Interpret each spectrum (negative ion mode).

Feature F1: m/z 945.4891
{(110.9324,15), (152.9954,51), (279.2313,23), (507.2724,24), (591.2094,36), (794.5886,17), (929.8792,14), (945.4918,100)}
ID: [M+Na-2H]- of C45H82O15P2; probably DLCL 36:4, CCCCCC=CC=CCCCCCCCCC(=O)OCC(O)COP(=O)(O)OCC(O)COP(=O)(O)OCC(O)COC(=O)CCCCCCCCC=CC=CCCCCC or a near isomer. Another ion of the same compound would help confirm this. It comes off at 5.3 min. CE 25.

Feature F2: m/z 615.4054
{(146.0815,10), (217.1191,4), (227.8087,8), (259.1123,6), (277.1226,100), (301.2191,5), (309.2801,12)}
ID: Best ion formula, uncertain: C32H59N2O7S-. It comes off at 5.3 min. CE 25.

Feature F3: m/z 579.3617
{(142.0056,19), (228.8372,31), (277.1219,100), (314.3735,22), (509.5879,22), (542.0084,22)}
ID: C29H56ClN2O5S-; most likely C29H56N2O5S as [M+Cl]-. No structure assigned. This scan alone may not settle the call. It comes off at 5.3 min. CE 25.
Chance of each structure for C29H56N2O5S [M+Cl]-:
  CCCCCCCCCCCCCCCCCC(=O)SCCNC(=O)CCNC(=O)C(O)C(C)(C)CO (in silico) (0.18)
  not listed (0.82)

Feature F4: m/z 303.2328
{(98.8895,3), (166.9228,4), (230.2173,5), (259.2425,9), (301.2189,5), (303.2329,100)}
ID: Precursor loses CO2 to 259.2425. Best ion formula, uncertain: C20H31O2-. It comes off at 5.3 min. CE 25.

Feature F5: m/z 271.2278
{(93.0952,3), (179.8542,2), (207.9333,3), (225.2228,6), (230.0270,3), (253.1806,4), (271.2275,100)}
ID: Precursor loses CH2O2 to 225.2228. Best ion formula, uncertain: C16H31O3-. It comes off at 5.3 min. CE 25.

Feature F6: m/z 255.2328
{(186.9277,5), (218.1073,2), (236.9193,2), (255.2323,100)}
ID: Likely inorganic or metal-containing ion. This scan alone may not settle the call. It comes off at 5.3 min. CE 25.

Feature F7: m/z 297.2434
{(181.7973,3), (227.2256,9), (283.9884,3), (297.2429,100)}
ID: Best ion formula, uncertain: C18H33O3-. This scan alone may not settle the call. It comes off at 5.3 min. CE 25.

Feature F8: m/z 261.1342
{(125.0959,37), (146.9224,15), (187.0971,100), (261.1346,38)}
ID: Best ion formula, uncertain: C12H21O6-. The spectrum may be mixed. It comes off at 5.3 min. CE 25.

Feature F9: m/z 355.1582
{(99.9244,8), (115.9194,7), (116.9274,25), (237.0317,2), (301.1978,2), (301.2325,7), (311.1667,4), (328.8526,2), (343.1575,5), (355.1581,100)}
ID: Probably not a sample metabolite as such: iron adduct ion, FeC17H31O4-. It comes off at 5.3 min. CE 25.

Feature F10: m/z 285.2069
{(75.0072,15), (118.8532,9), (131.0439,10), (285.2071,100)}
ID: Best ion formula, uncertain: C16H29O4-. It comes off at 5.3 min. CE 25.

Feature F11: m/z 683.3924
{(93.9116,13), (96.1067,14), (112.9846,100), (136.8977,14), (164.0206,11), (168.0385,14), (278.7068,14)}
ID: Best ion formula, uncertain: C33H60N2NaO9S-. Another ion of the same compound would help confirm this. It comes off at 5.3 min. CE 25.

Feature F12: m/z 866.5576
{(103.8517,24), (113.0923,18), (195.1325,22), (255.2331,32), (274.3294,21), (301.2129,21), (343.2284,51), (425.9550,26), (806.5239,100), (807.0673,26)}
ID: Ion formula C47H81NO11P-; adduct and structure open. This scan alone may not settle the call. Some main peaks are unassigned, so the spectrum may be mixed. It comes off at 5.3 min. CE 25.

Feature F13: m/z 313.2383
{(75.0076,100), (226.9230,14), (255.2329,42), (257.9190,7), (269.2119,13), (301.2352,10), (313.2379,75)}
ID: C18H33O4-; most likely C18H34O4 as [M-H]-. No structure assigned. It comes off at 5.4 min. CE 25.

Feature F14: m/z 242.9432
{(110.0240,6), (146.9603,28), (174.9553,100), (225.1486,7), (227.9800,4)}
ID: Likely inorganic or metal-containing ion. This scan alone may not settle the call. The spectrum may be mixed. It comes off at 5.4 min. CE 25.

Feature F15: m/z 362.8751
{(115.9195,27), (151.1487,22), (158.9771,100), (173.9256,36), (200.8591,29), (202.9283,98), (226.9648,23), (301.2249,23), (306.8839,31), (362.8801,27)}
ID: Likely inorganic or metal-containing ion. It comes off at 5.4 min. CE 25.

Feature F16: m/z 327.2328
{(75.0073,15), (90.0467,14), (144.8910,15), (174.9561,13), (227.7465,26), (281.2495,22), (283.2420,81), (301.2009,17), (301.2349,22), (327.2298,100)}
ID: Precursor loses CO2 to 283.2420. It comes off at 5.4 min. CE 25.

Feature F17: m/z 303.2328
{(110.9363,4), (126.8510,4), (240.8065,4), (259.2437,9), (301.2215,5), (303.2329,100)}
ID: Precursor loses CO2 to 259.2437. Best ion formula, uncertain: C20H31O2-. It comes off at 5.4 min. CE 25.

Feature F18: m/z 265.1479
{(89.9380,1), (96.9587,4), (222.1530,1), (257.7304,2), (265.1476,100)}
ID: Ion formula C12H25O4S-; adduct and structure open. This scan alone may not settle the call. It comes off at 5.4 min. CE 25.

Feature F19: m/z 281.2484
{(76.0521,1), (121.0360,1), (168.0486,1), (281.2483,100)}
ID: Best ion formula, uncertain: C18H33O2-. This scan alone may not settle the call. It comes off at 5.4 min. CE 25.

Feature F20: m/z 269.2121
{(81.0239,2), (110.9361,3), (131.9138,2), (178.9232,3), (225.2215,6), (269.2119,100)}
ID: Precursor loses CO2 to 225.2215. Best ion formula, uncertain: C16H29O3-. It comes off at 5.4 min. CE 25.

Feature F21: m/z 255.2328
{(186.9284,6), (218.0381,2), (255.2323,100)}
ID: Likely inorganic or metal-containing ion. This scan alone may not settle the call. It comes off at 5.4 min. CE 25.

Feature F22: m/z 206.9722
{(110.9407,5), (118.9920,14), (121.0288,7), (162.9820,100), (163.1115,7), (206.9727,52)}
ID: Likely inorganic or metal-containing ion. This scan alone may not settle the call. The spectrum may be mixed. It comes off at 5.4 min. CE 25.

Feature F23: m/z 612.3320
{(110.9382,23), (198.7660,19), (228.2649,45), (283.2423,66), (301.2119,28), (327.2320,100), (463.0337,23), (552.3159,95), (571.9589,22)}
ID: Ion formula C31H51NO9P-; adduct and structure open. This scan alone may not settle the call. It comes off at 5.4 min. CE 25.

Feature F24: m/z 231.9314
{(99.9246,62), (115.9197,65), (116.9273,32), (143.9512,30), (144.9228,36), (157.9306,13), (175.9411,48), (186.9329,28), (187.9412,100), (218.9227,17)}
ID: Likely inorganic or metal-containing ion. It comes off at 5.4 min. CE 25.

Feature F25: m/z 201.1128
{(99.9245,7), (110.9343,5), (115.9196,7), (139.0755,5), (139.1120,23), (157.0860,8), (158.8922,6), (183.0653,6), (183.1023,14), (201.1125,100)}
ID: Precursor loses H2O to 183.1023. C10H17O4-; most likely C10H18O4 as [M-H]-. No structure assigned. This scan alone may not settle the call. The spectrum may be mixed. It comes off at 5.5 min. CE 25.
Chance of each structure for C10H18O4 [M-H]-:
  Sebacic acid, O=C(O)CCCCCCCCC(=O)O (0.13)
  not listed (0.87)

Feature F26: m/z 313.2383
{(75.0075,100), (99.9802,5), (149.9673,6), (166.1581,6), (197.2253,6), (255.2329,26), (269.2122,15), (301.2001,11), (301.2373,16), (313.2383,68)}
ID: C18H33O4-; most likely C18H34O4 as [M-H]-. No structure assigned. It comes off at 5.5 min. CE 25.

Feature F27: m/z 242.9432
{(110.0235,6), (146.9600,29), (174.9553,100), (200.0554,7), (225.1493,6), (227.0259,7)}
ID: Likely inorganic or metal-containing ion. This scan alone may not settle the call. The spectrum may be mixed. It comes off at 5.5 min. CE 25.

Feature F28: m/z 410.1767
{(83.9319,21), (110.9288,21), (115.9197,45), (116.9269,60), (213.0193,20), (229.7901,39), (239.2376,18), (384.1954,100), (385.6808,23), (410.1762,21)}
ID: Probably not a sample metabolite as such: iron adduct ion, FeC17H37NO4Cl-. This scan alone may not settle the call. It comes off at 5.5 min. CE 25.

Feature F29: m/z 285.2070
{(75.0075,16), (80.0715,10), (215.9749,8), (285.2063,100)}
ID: Best ion formula, uncertain: C16H29O4-. It comes off at 5.5 min. CE 25.

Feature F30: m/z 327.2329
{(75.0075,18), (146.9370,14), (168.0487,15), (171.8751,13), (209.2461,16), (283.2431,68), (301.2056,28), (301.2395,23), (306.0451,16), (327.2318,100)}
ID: Precursor loses CO2 to 283.2431. Ion formula C22H31O2-; adduct and structure open. This scan alone may not settle the call. It comes off at 5.5 min. CE 25.

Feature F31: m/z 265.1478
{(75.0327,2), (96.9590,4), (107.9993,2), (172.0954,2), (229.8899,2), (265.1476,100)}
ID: Best ion formula, uncertain: C12H25O4S-. This scan alone may not settle the call. It comes off at 5.5 min. CE 25.

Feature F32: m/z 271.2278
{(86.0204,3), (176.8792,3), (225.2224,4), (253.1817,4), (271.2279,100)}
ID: Precursor loses CH2O2 to 225.2224. Best ion formula, uncertain: C16H31O3-. It comes off at 5.5 min. CE 25.

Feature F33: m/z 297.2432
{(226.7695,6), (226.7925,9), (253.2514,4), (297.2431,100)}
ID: Best ion formula, uncertain: C18H33O3-. This scan alone may not settle the call. It comes off at 5.5 min. CE 25.

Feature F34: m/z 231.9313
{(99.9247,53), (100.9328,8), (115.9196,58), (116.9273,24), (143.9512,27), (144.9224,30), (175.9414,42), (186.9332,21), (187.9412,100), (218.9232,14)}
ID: Likely inorganic or metal-containing ion. It comes off at 5.6 min. CE 25.

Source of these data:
Organism: Mus musculus
MS platform: Thermo Q Exactive Plus Orbitrap
Method: negative mode, reversed phase C18
Treatment: 24 h fasting then N-acetylcysteine
Material: liver
Time: 3 h NAC
Genotype: wild type
Sample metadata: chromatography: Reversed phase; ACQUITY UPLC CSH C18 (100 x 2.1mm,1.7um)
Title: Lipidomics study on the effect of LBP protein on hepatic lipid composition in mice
